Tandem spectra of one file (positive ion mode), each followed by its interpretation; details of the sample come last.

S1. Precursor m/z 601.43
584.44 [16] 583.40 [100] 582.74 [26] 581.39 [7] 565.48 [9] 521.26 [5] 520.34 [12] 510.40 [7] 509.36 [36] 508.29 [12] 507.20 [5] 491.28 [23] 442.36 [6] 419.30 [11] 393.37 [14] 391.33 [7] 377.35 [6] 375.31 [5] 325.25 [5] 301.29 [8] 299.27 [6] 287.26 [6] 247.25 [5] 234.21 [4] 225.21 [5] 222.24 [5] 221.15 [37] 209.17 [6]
Best ion formula, uncertain: C40H57O4+. This spectrum alone may not be enough to confirm it. Observed at 3046 s. CE 35.

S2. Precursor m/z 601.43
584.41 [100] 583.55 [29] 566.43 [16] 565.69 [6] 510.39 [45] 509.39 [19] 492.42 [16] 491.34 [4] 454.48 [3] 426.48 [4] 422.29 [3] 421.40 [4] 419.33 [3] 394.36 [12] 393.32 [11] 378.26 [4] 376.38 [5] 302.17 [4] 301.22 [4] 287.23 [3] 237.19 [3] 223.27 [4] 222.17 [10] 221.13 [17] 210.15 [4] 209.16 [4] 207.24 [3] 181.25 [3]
Best ion formula, uncertain: C40H57O4+. This spectrum alone may not be enough to confirm it. Observed at 3046 s. CE 35.

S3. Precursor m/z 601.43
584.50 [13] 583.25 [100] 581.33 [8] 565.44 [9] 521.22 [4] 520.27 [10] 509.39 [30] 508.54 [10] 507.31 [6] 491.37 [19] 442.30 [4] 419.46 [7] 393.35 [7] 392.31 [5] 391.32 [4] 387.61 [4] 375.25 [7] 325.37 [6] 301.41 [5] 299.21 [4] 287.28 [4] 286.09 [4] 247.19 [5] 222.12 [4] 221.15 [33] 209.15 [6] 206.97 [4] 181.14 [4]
Best ion formula, uncertain: C40H57O4+. This spectrum alone may not be enough to confirm it. Observed at 3048 s. CE 35.

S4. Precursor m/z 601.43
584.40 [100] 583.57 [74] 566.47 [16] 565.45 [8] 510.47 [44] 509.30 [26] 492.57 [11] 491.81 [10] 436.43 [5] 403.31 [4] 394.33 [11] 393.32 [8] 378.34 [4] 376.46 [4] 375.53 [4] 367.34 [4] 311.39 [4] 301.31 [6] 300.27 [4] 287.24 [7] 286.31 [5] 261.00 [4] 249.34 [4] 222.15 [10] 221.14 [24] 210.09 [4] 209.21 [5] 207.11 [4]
Best ion formula, uncertain: C40H57O4+. This spectrum alone may not be enough to confirm it. Observed at 3049 s. CE 35.

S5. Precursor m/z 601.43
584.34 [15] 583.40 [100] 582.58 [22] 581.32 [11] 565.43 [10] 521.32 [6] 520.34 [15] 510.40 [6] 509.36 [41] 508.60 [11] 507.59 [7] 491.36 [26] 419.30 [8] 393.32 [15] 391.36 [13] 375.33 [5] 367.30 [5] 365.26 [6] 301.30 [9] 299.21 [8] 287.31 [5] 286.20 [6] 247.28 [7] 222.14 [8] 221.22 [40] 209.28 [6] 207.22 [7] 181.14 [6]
Best ion formula, uncertain: C40H57O4+. This spectrum alone may not be enough to confirm it. Observed at 3050 s. CE 35.

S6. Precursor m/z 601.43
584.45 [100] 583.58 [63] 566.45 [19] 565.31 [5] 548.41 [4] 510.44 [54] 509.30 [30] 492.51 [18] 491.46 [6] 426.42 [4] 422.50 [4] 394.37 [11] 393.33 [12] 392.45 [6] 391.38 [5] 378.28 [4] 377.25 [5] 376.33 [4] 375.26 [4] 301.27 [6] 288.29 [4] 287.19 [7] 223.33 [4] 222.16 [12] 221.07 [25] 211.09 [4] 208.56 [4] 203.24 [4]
Best ion formula, uncertain: C40H57O4+. This spectrum alone may not be enough to confirm it. Observed at 3053 s. CE 35.

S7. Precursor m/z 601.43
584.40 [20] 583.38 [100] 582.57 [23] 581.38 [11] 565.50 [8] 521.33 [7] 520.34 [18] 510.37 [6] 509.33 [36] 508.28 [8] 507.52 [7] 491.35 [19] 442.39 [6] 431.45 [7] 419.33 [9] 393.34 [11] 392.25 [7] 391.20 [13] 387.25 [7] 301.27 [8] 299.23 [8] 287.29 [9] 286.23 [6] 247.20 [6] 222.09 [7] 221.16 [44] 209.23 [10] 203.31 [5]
Best ion formula, uncertain: C40H57O4+. This spectrum alone may not be enough to confirm it. Observed at 3055 s. CE 35.

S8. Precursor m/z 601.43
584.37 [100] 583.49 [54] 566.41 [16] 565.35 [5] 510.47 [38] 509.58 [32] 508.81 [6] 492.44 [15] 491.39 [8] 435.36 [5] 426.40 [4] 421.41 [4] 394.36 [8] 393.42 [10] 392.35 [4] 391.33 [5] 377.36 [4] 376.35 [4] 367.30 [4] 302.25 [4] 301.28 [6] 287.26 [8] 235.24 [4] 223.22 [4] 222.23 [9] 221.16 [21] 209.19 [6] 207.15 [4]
Best ion formula, uncertain: C40H57O4+. This spectrum alone may not be enough to confirm it. Observed at 3056 s. CE 35.

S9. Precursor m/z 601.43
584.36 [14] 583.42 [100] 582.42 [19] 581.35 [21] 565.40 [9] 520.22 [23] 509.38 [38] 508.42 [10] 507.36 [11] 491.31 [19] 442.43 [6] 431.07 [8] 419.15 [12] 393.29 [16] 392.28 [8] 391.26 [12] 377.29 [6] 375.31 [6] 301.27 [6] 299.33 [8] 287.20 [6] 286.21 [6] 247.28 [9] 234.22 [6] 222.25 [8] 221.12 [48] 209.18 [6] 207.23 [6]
Best ion formula, uncertain: C40H57O4+. This spectrum alone may not be enough to confirm it. Observed at 3058 s. CE 35.

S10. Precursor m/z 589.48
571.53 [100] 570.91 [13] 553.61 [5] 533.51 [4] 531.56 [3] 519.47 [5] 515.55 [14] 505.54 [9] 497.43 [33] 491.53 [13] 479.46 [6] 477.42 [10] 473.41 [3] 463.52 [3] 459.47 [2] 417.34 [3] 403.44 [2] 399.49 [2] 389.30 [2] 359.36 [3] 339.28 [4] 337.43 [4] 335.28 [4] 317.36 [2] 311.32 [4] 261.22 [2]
Best ion formula, uncertain: C37H65O5+. This spectrum alone may not be enough to confirm it. Observed at 3059 s. CE 35.

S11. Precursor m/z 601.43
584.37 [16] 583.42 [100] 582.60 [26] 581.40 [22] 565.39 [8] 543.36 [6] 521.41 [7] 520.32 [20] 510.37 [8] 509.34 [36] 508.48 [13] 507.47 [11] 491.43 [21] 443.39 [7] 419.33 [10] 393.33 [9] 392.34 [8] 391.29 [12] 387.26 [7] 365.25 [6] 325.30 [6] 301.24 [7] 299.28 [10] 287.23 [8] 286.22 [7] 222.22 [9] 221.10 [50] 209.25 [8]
Best ion formula, uncertain: C40H57O4+. This spectrum alone may not be enough to confirm it. Observed at 3060 s. CE 35.

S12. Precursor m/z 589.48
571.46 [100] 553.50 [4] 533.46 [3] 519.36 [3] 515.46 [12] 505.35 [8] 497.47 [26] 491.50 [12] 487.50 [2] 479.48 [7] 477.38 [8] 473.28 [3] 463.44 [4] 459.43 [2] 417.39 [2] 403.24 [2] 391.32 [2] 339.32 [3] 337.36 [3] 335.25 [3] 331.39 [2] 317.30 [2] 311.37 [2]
Best ion formula, uncertain: C37H65O5+. This spectrum alone may not be enough to confirm it. Observed at 3060 s. CE 35.

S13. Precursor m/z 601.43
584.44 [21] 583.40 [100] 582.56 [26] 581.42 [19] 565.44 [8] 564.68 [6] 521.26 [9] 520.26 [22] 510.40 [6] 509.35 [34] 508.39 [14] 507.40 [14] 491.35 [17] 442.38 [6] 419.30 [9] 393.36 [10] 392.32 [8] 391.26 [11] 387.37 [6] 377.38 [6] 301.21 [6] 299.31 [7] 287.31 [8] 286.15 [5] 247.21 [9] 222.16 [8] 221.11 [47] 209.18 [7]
Best ion formula, uncertain: C40H57O4+. This spectrum alone may not be enough to confirm it. Observed at 3062 s. CE 35.

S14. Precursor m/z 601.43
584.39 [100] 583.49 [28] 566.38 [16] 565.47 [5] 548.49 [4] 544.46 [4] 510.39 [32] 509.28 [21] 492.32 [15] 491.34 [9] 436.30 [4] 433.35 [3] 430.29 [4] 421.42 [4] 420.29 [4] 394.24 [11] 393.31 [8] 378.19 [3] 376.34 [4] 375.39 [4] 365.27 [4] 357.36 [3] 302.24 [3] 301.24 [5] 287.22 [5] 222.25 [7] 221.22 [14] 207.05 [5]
Best ion formula, uncertain: C40H57O4+. This spectrum alone may not be enough to confirm it. Observed at 3063 s. CE 35.

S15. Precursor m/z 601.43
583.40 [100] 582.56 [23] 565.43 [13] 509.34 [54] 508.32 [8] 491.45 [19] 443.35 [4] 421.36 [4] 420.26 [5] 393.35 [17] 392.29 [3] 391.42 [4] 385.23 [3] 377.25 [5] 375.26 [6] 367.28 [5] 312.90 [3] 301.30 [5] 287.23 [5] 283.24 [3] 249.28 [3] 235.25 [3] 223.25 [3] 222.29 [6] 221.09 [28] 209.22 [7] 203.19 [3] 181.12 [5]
Best ion formula, uncertain: C40H57O4+. This spectrum alone may not be enough to confirm it. Observed at 3065 s. CE 35.

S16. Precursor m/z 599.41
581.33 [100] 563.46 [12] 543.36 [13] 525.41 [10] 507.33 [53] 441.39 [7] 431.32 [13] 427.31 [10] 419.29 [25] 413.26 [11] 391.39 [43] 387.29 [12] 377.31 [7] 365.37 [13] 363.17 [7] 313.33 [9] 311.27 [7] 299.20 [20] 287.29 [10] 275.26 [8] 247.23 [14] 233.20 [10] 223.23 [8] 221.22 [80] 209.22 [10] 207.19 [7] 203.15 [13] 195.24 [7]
Best ion formula, uncertain: C40H55O4+. This spectrum alone may not be enough to confirm it. Observed at 3066 s. CE 35.

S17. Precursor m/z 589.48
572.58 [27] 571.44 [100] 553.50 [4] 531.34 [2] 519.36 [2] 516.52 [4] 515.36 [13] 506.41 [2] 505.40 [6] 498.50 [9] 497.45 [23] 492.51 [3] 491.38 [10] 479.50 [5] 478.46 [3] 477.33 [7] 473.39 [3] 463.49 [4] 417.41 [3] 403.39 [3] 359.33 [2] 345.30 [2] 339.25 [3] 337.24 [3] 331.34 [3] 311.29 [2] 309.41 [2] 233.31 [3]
Best ion formula, uncertain: C37H65O5+. This spectrum alone may not be enough to confirm it. Observed at 3067 s. CE 35.

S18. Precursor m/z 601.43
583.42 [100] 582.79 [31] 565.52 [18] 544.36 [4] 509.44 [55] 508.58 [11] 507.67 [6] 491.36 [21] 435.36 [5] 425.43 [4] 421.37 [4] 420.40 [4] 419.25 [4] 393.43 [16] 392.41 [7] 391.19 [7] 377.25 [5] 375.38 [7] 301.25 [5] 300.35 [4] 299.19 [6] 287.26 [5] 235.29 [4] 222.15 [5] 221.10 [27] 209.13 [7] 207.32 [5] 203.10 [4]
Best ion formula, uncertain: C40H57O4+. This spectrum alone may not be enough to confirm it. Observed at 3067 s. CE 35.

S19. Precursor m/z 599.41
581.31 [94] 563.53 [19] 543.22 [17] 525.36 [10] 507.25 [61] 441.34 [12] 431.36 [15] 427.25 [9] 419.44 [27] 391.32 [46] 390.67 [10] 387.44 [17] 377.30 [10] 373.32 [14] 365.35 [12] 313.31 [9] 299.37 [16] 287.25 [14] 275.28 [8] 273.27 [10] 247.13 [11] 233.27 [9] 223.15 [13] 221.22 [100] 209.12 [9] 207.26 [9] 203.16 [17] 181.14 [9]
Best ion formula, uncertain: C40H55O4+. This spectrum alone may not be enough to confirm it. Observed at 3069 s. CE 35.

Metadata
Listed for the study as a whole: Physcomitrium patens, blank sample
Instrument: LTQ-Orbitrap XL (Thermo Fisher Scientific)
Sample: tissue: gametophore; treatment: 14C treatment; strain: Gransden; organism: Physcomitrium patens
Dataset: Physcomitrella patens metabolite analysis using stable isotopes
